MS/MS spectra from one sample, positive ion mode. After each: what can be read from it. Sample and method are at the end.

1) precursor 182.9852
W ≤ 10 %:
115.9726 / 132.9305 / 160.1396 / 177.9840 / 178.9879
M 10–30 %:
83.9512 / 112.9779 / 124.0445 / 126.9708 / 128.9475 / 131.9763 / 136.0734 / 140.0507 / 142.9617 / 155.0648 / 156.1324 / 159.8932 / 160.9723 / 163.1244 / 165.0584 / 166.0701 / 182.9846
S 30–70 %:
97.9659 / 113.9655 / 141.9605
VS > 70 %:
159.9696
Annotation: Likely inorganic or metal-containing ion. This scan alone may not settle the call. (p = 0.78). Elutes at 47 s.

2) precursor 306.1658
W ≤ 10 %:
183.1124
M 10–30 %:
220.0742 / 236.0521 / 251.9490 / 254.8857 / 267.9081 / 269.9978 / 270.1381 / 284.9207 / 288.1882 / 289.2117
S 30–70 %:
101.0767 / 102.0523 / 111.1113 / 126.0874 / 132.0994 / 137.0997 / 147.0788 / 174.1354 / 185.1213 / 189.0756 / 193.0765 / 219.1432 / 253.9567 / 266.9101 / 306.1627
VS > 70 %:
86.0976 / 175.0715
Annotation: The ion is C12H24N3O6+. This scan alone may not settle the call. Elutes at 50 s.

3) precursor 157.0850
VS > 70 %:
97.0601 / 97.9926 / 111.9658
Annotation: Ion formula probably C6H14NaO3+. Another ion of the same compound would help confirm this. Elutes at 53 s.

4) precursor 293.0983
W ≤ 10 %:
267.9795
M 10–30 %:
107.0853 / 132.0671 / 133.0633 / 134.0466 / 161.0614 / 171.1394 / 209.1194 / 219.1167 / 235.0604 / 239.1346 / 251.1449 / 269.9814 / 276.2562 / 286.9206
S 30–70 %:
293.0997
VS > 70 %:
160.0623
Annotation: Likely EDTA, O=C(O)CN(CCN(CC(=O)O)CC(=O)O)CC(=O)O (C10H16N2O8, [M+H]+). (p = 0.87). Elutes at 54 s.
Structure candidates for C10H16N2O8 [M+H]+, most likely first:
  87% EDTA, O=C(O)CN(CCN(CC(=O)O)CC(=O)O)CC(=O)O
  3% EDDS, O=C(O)CC(NCCNC(CC(=O)O)C(=O)O)C(=O)O
  10% other
Annotated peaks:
  m/z 107.0853 C8H11+
  m/z 133.0633 C9H9O+
  m/z 293.0997 C10H17N2O8+ (precursor)

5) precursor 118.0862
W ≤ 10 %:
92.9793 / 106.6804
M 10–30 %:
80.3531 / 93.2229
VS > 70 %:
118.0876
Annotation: Ion formula probably C5H12NO2+. This scan alone may not settle the call. Elutes at 54 s.

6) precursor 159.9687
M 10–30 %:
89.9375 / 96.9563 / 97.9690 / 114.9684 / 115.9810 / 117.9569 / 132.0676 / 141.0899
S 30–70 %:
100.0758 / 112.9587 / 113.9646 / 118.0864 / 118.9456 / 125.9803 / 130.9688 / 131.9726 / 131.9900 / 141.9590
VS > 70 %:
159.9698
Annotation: Ion formula probably C4H2NO4S+. This scan alone may not settle the call. Some main peaks are unassigned, so the spectrum may be mixed. Elutes at 54 s.

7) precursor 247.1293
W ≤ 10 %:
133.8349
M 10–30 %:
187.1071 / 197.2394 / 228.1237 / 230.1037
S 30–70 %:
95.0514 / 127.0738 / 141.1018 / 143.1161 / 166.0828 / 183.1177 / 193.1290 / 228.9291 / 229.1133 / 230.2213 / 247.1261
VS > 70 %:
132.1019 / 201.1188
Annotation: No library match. Formula: undetermined. Losses from the precursor: NH3 to 230.1037, C2H4O2 to 187.1071. Elutes at 55 s.

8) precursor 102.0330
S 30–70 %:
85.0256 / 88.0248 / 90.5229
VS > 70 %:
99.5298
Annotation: Ion formula probably C7H4N+. Possibly formed in the source. Some main peaks are unassigned, so the spectrum may be mixed. Elutes at 56 s.

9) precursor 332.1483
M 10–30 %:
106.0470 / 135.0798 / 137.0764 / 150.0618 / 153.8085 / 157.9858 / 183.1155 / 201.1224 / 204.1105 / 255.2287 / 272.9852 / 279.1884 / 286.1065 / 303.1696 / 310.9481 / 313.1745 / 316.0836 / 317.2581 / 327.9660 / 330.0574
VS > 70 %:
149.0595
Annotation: Ion formula probably C18H22NO5+. This scan alone may not settle the call. Some main peaks are unassigned, so the spectrum may be mixed. Elutes at 59 s.

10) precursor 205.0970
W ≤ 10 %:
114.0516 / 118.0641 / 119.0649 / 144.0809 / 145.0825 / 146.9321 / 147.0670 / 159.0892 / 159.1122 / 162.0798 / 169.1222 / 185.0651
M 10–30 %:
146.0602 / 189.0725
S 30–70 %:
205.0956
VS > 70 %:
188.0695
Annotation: [M+H]+ of C11H12N2O2; best candidate, uncertain: Tryptophan, NC(Cc1c[nH]c2ccccc12)C(=O)O. This scan alone may not settle the call. (p = 0.60). Elutes at 59 s.
Structure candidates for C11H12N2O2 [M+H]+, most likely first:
  60% Tryptophan, NC(Cc1c[nH]c2ccccc12)C(=O)O
  16% 2-(1H-indol-3-ylmethylamino)acetic acid, O=C(O)CNCc1c[nH]c2ccccc12
  24% other
Annotated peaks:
  m/z 118.0641 C8H8N+ (loss of C3H5NO2)
  m/z 144.0809 C10H10N+ (loss of CH3NO2)
  m/z 146.0602 C9H8NO+ (loss of C2H5NO)
  m/z 188.0695 C11H10NO2+ (loss of NH3)
  m/z 205.0956 C11H13N2O2+ (precursor)

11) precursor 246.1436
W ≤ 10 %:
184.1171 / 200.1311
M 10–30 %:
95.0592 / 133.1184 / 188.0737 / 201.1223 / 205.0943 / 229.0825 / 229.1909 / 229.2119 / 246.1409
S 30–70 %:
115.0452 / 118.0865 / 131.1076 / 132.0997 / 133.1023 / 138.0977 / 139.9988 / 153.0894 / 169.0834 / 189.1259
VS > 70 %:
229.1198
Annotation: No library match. Formula: undetermined. Losses from the precursor: CH3NO to 201.1223. By mass alone: 131.1076 C7H15O2+, 118.0865 C5H12NO2+. Elutes at 64 s.

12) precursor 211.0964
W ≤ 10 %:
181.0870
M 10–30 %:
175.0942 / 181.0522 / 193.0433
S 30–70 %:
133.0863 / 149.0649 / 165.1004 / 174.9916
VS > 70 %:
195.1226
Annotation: The ion is C11H15O4+. This scan alone may not settle the call. Some main peaks are unassigned, so the spectrum may be mixed. Elutes at 64 s.

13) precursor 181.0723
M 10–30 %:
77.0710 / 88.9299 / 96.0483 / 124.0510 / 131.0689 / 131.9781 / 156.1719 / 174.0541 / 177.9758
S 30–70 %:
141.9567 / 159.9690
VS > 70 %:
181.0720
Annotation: Ion formula probably C7H9N4O2+. This spectrum alone may not be enough to confirm it. Elutes at 65 s.

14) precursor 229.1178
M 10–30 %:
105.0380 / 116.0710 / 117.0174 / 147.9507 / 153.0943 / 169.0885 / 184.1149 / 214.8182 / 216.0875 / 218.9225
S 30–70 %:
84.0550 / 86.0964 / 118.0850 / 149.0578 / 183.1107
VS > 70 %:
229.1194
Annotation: The ion is C10H17N2O4+. This scan alone may not settle the call. Elutes at 66 s.

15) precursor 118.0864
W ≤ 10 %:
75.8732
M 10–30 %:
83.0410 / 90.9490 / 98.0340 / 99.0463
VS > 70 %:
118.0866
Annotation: Ion formula probably C5H12NO2+. Elutes at 68 s.

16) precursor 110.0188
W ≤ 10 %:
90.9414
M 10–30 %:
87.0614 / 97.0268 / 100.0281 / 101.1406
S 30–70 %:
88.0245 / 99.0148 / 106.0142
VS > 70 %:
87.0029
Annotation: Probably not a sample metabolite as such: magnesium adduct ion, MgC2H7O2Na+. This scan alone may not settle the call. (p = 0.80). Elutes at 72 s.

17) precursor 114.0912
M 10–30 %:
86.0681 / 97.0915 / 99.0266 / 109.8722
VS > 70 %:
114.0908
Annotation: Ion formula probably C6H12NO+. Elutes at 78 s.

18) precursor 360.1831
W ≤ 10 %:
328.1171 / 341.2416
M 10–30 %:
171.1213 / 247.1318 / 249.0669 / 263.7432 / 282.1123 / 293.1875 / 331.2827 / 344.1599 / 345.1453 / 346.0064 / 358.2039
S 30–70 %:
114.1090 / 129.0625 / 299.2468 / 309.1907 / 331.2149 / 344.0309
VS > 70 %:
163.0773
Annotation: Ion formula probably C20H26NO5+. This scan alone may not settle the call. Some main peaks are unassigned, so the spectrum may be mixed. Elutes at 85 s.

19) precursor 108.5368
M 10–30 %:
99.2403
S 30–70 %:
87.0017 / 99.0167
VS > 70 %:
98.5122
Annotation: Likely inorganic or metal-containing ion. This scan alone may not settle the call. (p = 0.77). Elutes at 87 s.

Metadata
Sample origin: Homo sapiens
Acquired on: maXis
Sample metadata: time: week 9; material: skin swab, Face; clinical group: healthy; method: C18 positive ESI, maXis Q-TOF; treatment: personal products resumed
Study: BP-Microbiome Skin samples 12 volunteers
